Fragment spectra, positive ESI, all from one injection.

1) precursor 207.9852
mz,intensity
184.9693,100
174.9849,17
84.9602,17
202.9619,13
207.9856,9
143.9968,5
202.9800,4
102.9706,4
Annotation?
Reads as inorganic or metal-containing ion. RT = 4.0 min

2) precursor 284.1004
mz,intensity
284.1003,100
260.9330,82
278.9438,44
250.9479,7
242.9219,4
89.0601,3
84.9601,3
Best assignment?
Composition C13H15N3NaO3+; not identified further. Another ion of the same compound would help confirm this. Much of the strong signal is not assigned to this ion. RT = 4.0 min

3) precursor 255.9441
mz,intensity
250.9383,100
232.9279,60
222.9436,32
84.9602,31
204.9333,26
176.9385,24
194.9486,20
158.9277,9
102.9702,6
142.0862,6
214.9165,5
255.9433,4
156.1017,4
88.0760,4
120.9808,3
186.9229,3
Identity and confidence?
Reads as inorganic or metal-containing ion. RT = 3.8 min

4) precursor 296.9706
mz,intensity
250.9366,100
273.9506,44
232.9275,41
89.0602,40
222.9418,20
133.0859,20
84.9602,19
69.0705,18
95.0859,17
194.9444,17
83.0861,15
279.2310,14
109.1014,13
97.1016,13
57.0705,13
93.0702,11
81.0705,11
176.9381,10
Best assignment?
Reads as inorganic or metal-containing ion. RT = 3.5 min

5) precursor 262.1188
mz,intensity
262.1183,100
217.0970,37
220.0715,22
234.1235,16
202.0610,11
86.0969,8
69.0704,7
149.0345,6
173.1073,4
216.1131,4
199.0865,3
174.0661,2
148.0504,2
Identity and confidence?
[M+H]+ of C13H15N3O3, probably Imazapyr, CC(C)C1(C)NC(c2ncccc2C(=O)O)=NC1=O. RT = 4.0 min.
Peaks: 69.0704 = C5H9+ | 86.0969 = C5H12N+ | 148.0504 = C7H6N3O+ | 149.0345 = C7H5N2O2+ | 173.1073 = C11H13N2+ (C2H3NO3 lost) | 174.0661 = C9H8N3O+ (C4H8O2 lost) | 199.0865 = C12H11N2O+ (CH5NO2 lost) | 202.0610 = C10H8N3O2+ (C3H8O lost) | 216.1131 = C12H14N3O+ (CH2O2 lost) | 217.0970 = C12H13N2O2+ (CH3NO lost) | 220.0715 = C10H10N3O3+ (C3H6 lost) | 234.1235 = C12H16N3O2+ (CO lost) | 262.1183 = precursor
Possible structures for C13H15N3O3 [M+H]+ (probability): Imazapyr, CC(C)C1(C)NC(c2ncccc2C(=O)O)=NC1=O: 0.86 | none of these: 0.14

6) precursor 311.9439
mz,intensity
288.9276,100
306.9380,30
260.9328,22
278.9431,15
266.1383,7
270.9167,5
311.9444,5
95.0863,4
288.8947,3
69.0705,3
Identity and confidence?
Reads as inorganic or metal-containing ion. RT = 3.5 min

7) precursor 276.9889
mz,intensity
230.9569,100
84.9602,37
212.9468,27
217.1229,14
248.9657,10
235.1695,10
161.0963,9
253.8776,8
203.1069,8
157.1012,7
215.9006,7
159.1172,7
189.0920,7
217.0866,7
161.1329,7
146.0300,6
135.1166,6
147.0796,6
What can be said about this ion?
Reads as inorganic or metal-containing ion. RT = 3.9 min

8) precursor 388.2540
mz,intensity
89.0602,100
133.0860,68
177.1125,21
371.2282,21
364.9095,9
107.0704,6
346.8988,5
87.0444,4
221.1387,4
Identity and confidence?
[M+NH4]+ of C16H34O9, probably Octaethylene glycol, OCCOCCOCCOCCOCCOCCOCCOCCO. Class: Organooxygen compounds. RT = 3.7 min.
Peaks: 89.0602 = C4H9O2+ from *CCOCCO | 107.0704 = C4H11O3+ from *OCCOCCO | 133.0860 = C6H13O3+ from *CCOCCOCCO | 177.1125 = C8H17O4+ from *CCOCCOCCOCCO | 371.2282 = C16H35O9+ (NH3 lost)
Possible structures for C16H34O9 [M+NH4]+ (probability): Octaethylene glycol, OCCOCCOCCOCCOCCOCCOCCOCCO: 0.89 | none of these: 0.11

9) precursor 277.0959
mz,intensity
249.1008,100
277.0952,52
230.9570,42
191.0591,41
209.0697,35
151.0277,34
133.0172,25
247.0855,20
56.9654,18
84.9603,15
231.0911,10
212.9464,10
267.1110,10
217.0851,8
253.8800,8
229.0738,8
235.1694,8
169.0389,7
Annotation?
Reads as calcium adduct ion (CaC11H20NO3Na+). RT = 3.5 min

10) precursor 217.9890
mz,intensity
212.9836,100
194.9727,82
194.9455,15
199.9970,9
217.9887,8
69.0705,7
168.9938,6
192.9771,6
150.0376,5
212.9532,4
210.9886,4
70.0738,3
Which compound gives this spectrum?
Reads as inorganic or metal-containing ion. RT = 4.0 min

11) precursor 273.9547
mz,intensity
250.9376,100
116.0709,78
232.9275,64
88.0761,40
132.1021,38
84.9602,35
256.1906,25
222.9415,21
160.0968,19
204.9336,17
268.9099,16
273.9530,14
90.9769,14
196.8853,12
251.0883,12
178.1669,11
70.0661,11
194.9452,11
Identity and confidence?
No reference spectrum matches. No confident formula. RT = 3.5 min

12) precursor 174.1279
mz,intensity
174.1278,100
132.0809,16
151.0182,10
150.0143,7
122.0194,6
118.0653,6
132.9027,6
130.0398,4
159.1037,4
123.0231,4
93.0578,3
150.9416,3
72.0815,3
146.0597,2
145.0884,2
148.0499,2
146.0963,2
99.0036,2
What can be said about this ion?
C12H16N+; most likely C12H15N as [M+H]+. No structure assigned. RT = 3.8 min

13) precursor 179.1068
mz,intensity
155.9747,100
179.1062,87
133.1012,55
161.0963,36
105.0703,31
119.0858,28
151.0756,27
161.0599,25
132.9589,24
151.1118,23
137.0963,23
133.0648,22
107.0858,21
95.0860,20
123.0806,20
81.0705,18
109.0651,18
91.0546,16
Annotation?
Composition C11H15O2+; not identified further. RT = 4.0 min.
Peaks: 81.0705 = C6H9+ (C5H6O2 lost) | 91.0546 = C7H7+ (C4H8O2 lost) | 95.0860 = C7H11+ (C4H4O2 lost) | 105.0703 = C8H9+ (C3H6O2 lost) | 107.0858 = C8H11+ (C3H4O2 lost) | 109.0651 = C7H9O+ (C4H6O lost) | 119.0858 = C9H11+ (C2H4O2 lost) | 123.0806 = C8H11O+ (C3H4O lost) | 133.0648 = C9H9O+ (C2H6O lost) | 133.1012 = C10H13+ (CH2O2 lost) | 137.0963 = C9H13O+ (C2H2O lost) | 151.0756 = C9H11O2+ (C2H4 lost) | 151.1118 = C10H15O+ (CO lost) | 161.0963 = C11H13O+ (H2O lost) | 179.1062 = precursor

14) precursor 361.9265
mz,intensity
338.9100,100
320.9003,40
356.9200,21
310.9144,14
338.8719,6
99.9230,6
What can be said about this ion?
Reads as inorganic or metal-containing ion. RT = 3.9 min

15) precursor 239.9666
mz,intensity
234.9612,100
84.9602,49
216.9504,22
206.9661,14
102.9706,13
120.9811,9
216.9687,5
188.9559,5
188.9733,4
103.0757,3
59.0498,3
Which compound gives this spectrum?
Reads as inorganic or metal-containing ion. RT = 3.8 min

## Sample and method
Method: laboratory 7
Run type: blank
Dataset: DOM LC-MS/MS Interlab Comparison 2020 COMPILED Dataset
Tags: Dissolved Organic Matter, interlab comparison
